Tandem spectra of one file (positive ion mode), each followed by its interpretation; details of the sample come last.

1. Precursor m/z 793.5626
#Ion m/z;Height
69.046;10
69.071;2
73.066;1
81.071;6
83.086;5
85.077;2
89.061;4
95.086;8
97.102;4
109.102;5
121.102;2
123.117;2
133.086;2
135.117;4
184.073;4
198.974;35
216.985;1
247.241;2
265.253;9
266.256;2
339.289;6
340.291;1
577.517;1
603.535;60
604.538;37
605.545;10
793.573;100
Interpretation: Small ions: 135.117 C10H15+, 109.102 C8H13+, 97.102 C7H13+, 95.086 C7H11+, 89.061 C4H9O2+, 83.086 C6H11+, 81.071 C6H9+, 69.046 C3H5N2+. Observed at 21.6 min.

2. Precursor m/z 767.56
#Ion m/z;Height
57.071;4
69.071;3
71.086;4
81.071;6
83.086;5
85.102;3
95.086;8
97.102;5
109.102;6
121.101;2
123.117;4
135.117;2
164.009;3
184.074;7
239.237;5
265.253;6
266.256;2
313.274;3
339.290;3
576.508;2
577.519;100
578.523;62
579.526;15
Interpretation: Small ions: 109.102 C8H13+, 95.086 C7H11+, 83.086 C6H11+, 81.071 C6H9+. Observed at 21.6 min.

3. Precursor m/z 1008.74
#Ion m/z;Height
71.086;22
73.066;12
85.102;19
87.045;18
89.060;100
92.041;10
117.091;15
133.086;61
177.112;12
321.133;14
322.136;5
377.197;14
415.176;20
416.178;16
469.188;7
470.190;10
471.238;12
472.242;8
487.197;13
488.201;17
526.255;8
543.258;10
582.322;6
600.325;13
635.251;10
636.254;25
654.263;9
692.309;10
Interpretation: Small ions: 133.086 C6H13O3+, 117.091 C6H13O2+, 89.060 C4H9O2+, 87.045 C4H7O2+, 85.102 C6H13+, 73.066 C4H9O+, 71.086 C5H11+. Observed at 21.6 min.

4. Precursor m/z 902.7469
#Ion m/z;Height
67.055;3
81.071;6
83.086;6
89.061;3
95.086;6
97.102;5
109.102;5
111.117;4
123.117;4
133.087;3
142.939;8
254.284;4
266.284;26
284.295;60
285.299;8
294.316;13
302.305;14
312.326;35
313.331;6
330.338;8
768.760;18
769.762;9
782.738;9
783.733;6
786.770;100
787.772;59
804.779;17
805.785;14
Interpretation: Small ions: 97.102 C7H13+, 95.086 C7H11+, 83.086 C6H11+, 81.071 C6H9+. Observed at 21.7 min.

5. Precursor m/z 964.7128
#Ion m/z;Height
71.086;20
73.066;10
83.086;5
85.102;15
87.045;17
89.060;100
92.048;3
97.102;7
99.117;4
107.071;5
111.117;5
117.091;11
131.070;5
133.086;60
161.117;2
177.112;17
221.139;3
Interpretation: Small ions: 133.086 C6H13O3+, 117.091 C6H13O2+, 107.071 C4H11O3+, 97.102 C7H13+, 89.060 C4H9O2+, 87.045 C4H7O2+, 85.102 C6H13+, 73.066 C4H9O+, 71.086 C5H11+. Observed at 21.7 min.

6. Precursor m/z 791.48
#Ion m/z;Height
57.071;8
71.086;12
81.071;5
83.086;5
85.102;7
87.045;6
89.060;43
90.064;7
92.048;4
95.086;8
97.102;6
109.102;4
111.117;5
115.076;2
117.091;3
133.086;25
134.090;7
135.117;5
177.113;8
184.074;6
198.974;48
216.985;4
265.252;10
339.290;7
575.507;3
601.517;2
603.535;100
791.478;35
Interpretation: Small ions: 133.086 C6H13O3+, 97.102 C7H13+, 95.086 C7H11+, 89.060 C4H9O2+, 87.045 C4H7O2+, 85.102 C6H13+, 81.071 C6H9+, 71.086 C5H11+, 57.071 C4H9+. Observed at 21.7 min.

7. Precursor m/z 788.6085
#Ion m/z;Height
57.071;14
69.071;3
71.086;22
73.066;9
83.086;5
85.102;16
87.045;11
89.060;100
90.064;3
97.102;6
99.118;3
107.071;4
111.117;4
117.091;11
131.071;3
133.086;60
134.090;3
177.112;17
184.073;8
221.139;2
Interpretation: Small ions: 133.086 C6H13O3+, 117.091 C6H13O2+, 97.102 C7H13+, 89.060 C4H9O2+, 87.045 C4H7O2+, 85.102 C6H13+, 73.066 C4H9O+, 71.086 C5H11+. Observed at 21.7 min.

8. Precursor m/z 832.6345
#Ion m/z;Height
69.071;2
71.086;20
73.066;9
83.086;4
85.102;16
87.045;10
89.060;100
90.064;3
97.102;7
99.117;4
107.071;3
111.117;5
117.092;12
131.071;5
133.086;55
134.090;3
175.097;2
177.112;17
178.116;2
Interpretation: Small ions: 133.086 C6H13O3+, 117.092 C6H13O2+, 97.102 C7H13+, 89.060 C4H9O2+, 87.045 C4H7O2+, 85.102 C6H13+, 73.066 C4H9O+, 71.086 C5H11+. Observed at 21.7 min.

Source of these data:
Source: Nostoc punctiforme
Instrument: Q Exactive
Study design: Nostoc punctiforme wild type and a pks2 knockout mutant were grown on nitrogen-replete (BG11) and nitrogen-free (BG110) agar. Colonies and surrounding agar were extracted to compare metabolite profiles between mutant and wild type.
Preparation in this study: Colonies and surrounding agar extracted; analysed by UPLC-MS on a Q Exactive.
Strain: ATCC 29133 (PCC 73102)
Genotype: wild type
Project: Nostoc punctiforme ATCC 29133
